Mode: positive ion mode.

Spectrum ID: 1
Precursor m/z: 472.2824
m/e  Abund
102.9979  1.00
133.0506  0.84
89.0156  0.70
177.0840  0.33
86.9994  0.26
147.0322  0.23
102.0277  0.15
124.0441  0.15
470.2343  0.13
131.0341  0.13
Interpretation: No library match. No confident formula. Fragments with one fitting formula: 133.0506 C6H5N4+, 131.0341 C5H7O4+. Elutes at 2.6 min.

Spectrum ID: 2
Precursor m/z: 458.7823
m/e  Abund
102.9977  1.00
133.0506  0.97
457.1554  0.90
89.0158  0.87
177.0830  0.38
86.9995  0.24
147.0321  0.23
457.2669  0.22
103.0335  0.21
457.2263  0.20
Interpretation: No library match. No confident formula. Fragments with one fitting formula: 133.0506 C6H5N4+. Elutes at 2.6 min.

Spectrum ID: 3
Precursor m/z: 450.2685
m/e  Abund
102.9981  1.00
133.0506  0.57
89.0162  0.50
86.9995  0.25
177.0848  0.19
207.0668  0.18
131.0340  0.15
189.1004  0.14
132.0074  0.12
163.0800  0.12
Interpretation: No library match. No confident formula. Fragments with one fitting formula: 133.0506 C6H5N4+, 131.0340 C5H7O4+. Elutes at 2.6 min.

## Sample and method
Source: Pseudo-nitzschia multistriata
MS platform: impact HD
This injection: extract: methanol; C18 solid phase extraction; material: culture supernatant (exometabolome)
Study: Pseudo-nitzschia multistriata
